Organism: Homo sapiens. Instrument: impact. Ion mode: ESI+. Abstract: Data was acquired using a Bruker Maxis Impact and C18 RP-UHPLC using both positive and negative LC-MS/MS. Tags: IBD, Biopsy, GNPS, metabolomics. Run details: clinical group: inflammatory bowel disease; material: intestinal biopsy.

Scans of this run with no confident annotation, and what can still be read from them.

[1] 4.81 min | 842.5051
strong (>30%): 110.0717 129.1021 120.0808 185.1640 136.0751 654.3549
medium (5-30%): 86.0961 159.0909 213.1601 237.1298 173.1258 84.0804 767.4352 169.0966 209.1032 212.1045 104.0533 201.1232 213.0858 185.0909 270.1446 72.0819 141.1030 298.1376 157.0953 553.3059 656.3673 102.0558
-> By mass alone: 159.0909 C10H11N2+, 129.1021 C6H13N2O+, 120.0808 C8H10N+, 86.0961 C5H12N+, 84.0804 C5H10N+. Often a marker: 159.0909 (tryptophan immonium), 120.0808 (phenylalanine immonium), 86.0961 (leucine or isoleucine immonium); isomers are possible. No confident formula. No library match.

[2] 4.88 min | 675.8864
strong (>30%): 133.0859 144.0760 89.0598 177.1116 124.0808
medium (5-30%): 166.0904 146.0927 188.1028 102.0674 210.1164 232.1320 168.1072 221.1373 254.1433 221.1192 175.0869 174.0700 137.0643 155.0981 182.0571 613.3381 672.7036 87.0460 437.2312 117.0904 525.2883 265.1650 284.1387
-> By mass alone: 144.0760 C5H10N3O2+, 133.0859 C6H13O3+, 89.0598 C4H9O2+. Often a marker: 133.0859 (polyethylene glycol unit), 89.0598 (polyethylene glycol unit); isomers are possible. No confident formula. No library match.

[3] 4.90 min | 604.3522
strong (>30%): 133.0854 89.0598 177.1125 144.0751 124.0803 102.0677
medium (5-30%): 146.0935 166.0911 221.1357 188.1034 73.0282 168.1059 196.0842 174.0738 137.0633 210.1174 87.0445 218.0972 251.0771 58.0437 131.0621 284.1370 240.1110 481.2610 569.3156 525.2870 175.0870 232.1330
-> By mass alone: 133.0854 C6H13O3+, 89.0598 C4H9O2+, 87.0445 C4H7O2+, 73.0282 C3H5O2+. Often a marker: 133.0854 (polyethylene glycol unit), 89.0598 (polyethylene glycol unit); isomers are possible. No confident formula. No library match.

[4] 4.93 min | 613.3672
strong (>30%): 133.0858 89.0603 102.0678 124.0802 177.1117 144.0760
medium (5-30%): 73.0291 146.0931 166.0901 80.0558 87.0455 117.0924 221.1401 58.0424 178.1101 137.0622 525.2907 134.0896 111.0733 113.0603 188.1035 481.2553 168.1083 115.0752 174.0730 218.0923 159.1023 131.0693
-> By mass alone: 144.0760 C5H10N3O2+, 133.0858 C6H13O3+, 115.0752 C6H11O2+. Often a marker: 133.0858 (polyethylene glycol unit); isomers are possible. No confident formula. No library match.

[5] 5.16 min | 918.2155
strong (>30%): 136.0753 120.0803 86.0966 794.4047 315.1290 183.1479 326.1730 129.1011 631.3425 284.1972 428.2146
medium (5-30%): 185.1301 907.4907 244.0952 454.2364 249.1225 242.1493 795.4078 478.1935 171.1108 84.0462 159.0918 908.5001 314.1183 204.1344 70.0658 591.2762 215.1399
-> By mass alone: 159.0918 C10H11N2+, 136.0753 C8H10NO+, 120.0803 C8H10N+, 86.0966 C5H12N+. Often a marker: 159.0918 (tryptophan immonium), 136.0753 (tyrosine immonium), 120.0803 (phenylalanine immonium); isomers are possible. No confident formula. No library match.

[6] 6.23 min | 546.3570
strong (>30%): 184.0723 [C5H15NO4P+]
medium (5-30%): 546.3566 [C28H53NO7P+ precursor] 104.1074 [C5H14NO+] 146.9817 339.2888 [C21H39O3+] 485.2643 185.0742
weak (<5%): 528.3463 486.2697 125.0012 363.2897 [C23H39O3+] 459.2484 [C23H40O7P+ (loss of C5H13N)] 544.3398 258.1103 86.0974 340.2966
-> Likely the lipid LPC 20:3 (C28H52NO7P, [M+H]+). (p = 0.72)

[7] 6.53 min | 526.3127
strong (>30%): 341.3051 [C21H41O3+] 184.0721 [C5H15NO4P+]
medium (5-30%): 342.3056 354.3008 [C21H40NO3+] 173.0207 [C3H10O6P+] 155.0090 185.0749 88.0409
weak (<5%): 267.2641 106.0516 421.2694 [C21H42O6P+] 98.9826 343.3134 355.2975
-> A weak lead: LPS 18:0, C24H48NO9P, [M+H]+. (p = 0.57)

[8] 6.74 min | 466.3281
strong (>30%): 294.3149 [C20H40N+] 463.3010
medium (5-30%): 295.3192 312.3264 [C20H42NO+] 464.3061 466.3303 [C23H49NO6P+ precursor] 392.2910 [C20H43NO4P+ (loss of C3H6O2)] 313.3318 155.0087
weak (<5%): 448.3224 296.3211
-> Likely the lipid LPE O-18:1 (C23H48NO6P, [M+H]+). This scan alone may not settle the call. (p = 0.84)

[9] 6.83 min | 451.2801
strong (>30%): 339.2889 [C21H39O3+] 169.0255 [C4H10O5P+] 113.0002 [CH6O4P+]
medium (5-30%): 340.2939 83.0845 [C6H11+] 135.1149
weak (<5%): 247.2440 95.0861 [C7H11+] 109.0993 265.2532 187.0324 149.1329
-> Tentatively CCCCCCCCC=CCCCCCCCC(=O)OCC(O)COP(=O)(O)OC or a related isomer (C22H43O7P, [M+H]+). (p = 0.61).
Chance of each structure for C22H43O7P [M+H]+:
CCCCCCCCC=CCCCCCCCC(=O)OCC(O)COP(=O)(O)OC, p=61%
CCCCCCCCC=CCCCCCCCC(=O)OC(CO)COP(=O)(O)OC, p=8%
not listed, p=31%

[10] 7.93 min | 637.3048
strong (>30%): 581.2434 [C29H43O8P2+ (loss of C4H8)] 637.3041 [C33H51O8P2+ precursor] 393.0853 [C15H23O8P2+] 525.1777 [C25H35O8P2+] 337.0233 [C11H15O8P2+] 582.2460
medium (5-30%): 394.0870 526.1816 583.2479 147.1163 [C11H15+]
weak (<5%): 469.1133 338.0266 239.0479
-> Best ion formula, uncertain: C33H51O8P2+. (p = 0.58).
Chance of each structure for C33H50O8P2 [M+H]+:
CC(C)(C)c1ccc(OP2(=O)OCC3(CO2)COP(=O)(Oc2ccc(C(C)(C)C)cc2C(C)(C)C)OC3)c(C(C)(C)C)c1, p=47%
not listed, p=53%

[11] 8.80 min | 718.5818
strong (>30%): 538.5208 539.5236
medium (5-30%): 556.5276 [C34H70NO4+] 284.2932 [C18H38NO+] 264.2682 [C18H34N+] 520.5091 [C34H66NO2+] 540.5303 272.2568 [C16H34NO2+] 266.2841 [C18H36N+] 557.5319 267.2898 285.2984
weak (<5%): 302.3065 254.2864 254.2480 521.5222 265.2725 518.4998 184.0715 537.5099 481.2849 121.0298
-> Composition C40H80NO9+; not identified further. Class: Sphingolipids. (p = 1.00)

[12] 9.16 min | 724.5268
strong (>30%): 361.2731 [C23H37O3+]
medium (5-30%): 362.2759 364.2612 279.2678 [C19H35O+] 203.1790 [C15H23+] 266.2844 [C18H36N+] 583.5090 [C39H67O3+] 133.1009 [C10H13+] 121.1014 [C9H13+]
weak (<5%): 129.0556 365.2650 269.2256 [C20H29+] 119.0857 [C9H11+] 438.2987 [C21H45NO6P+] 584.5081 330.2773 [C22H36NO+] 363.2787 280.2752 135.1142 131.0860 171.1149 147.1156 107.0850 95.0857 287.2386 93.0693 105.0710 189.1637
-> A weak lead: PE O-36:5, C41H74NO7P, [M+H]+. (p = 0.55)

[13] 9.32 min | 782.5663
strong (>30%): 184.0728 [C5H15NO4P+]
medium (5-30%): 146.9810 780.5514 782.5677 [C44H81NO8P+ precursor] 721.4759 597.4857 185.0762 575.5054
weak (<5%): 722.4777 598.4859 576.5085 124.9988
-> Best ion formula, uncertain: C44H81NO8P+. (p = 0.70)

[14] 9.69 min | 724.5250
strong (>30%): 339.2889 [C21H39O3+] 337.2725 [C21H37O3+] 724.5226 [C39H76NNaO7P+ precursor] 681.4809 [C37H71NaO7P+ (loss of C2H5N)]
medium (5-30%): 164.0072 [C2H8NNaO4P+] 390.2744 682.4858 392.2925 587.5460 120.9651 184.0708 279.2678 [C19H35O+] 135.1157 [C10H15+] 338.2800 294.3133 365.3044 [C23H41O3+] 292.2968 [C18H39NNa+] 561.5195 [C35H70NaO3+] 149.1336 307.3015 265.2509 [C18H33O+] 95.0866 560.4899 263.2374 [C18H31O+] 97.0673 107.0845 [C8H11+] 247.2446 441.2341
-> Likely the lipid PE O-34:2 (C39H76NO7P, [M+Na]+). This ion alone may not settle the call. (p = 0.83)

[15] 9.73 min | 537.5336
strong (>30%): 282.2781 [C18H36NO+]
medium (5-30%): 283.2818 299.3044 [C18H39N2O+] 281.2948 [C18H37N2+] 264.2676 [C18H34N+] 300.3073
weak (<5%): 537.5343 [C34H69N2O2+ precursor]
-> Tentatively N-[2-(hexadecanoylamino)ethyl]hexadecanamide, CCCCCCCCCCCCCCCC(=O)NCCNC(=O)CCCCCCCCCCCCCCC or a related isomer (C34H68N2O2, [M+H]+). (p = 0.68).
Chance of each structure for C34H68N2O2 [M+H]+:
N-[2-(hexadecanoylamino)ethyl]hexadecanamide, CCCCCCCCCCCCCCCC(=O)NCCNC(=O)CCCCCCCCCCCCCCC, p=68%
not listed, p=32%

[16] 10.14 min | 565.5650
strong (>30%): 282.2787 [C18H36NO+] 310.3104 [C20H40NO+]
medium (5-30%): 327.3363 [C20H43N2O+] 299.3046 [C18H39N2O+] 283.2812 311.3131 309.3256 [C20H41N2+] 281.2940 [C18H37N2+] 565.5650 [C36H73N2O2+ precursor]
weak (<5%): 328.3385 300.3083 284.2888
-> Likely N-[2-(hexadecanoylamino)ethyl]octadecanamide, CCCCCCCCCCCCCCCCCC(=O)NCCNC(=O)CCCCCCCCCCCCCCC or a close isomer (C36H72N2O2, [M+H]+). (p = 0.73).
Chance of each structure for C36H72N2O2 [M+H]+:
N-[2-(hexadecanoylamino)ethyl]octadecanamide, CCCCCCCCCCCCCCCCCC(=O)NCCNC(=O)CCCCCCCCCCCCCCC, p=73%
not listed, p=27%

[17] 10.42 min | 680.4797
strong (>30%): 607.3900 [C38H56O4P+ (loss of C4H11N)] 495.2650 [C30H40O4P+] 551.3287 [C34H48O4P+] 663.4541 [C42H64O4P+ (loss of NH3)] 552.3307 608.3937 664.4587 [C42H65O4P+•]
medium (5-30%): 496.2704 439.2020 [C26H32O4P+] 665.4548 440.2143 553.3371 383.1401 [C22H24O4P+] 609.3992
weak (<5%): 497.2719
-> Likely Tris(2,4-di-tert-butylphenyl)phosphate, CC(C)(C)c1ccc(OP(=O)(Oc2ccc(C(C)(C)C)cc2C(C)(C)C)Oc2ccc(C(C)(C)C)cc2C(C)(C)C)c(C(C)(C)C)c1 (C42H63O4P, [M+NH4]+). (p = 0.80).
Chance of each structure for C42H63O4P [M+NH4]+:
Tris(2,4-di-tert-butylphenyl)phosphate, CC(C)(C)c1ccc(OP(=O)(Oc2ccc(C(C)(C)C)cc2C(C)(C)C)Oc2ccc(C(C)(C)C)cc2C(C)(C)C)c(C(C)(C)C)c1, p=80%
not listed, p=20%

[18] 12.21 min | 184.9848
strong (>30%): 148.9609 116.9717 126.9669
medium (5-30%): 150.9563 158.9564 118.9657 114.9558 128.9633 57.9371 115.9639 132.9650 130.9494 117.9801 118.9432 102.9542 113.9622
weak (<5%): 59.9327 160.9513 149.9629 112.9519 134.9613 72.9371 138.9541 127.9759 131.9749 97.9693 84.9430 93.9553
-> Reads as inorganic or metal-containing ion. (p = 0.80)
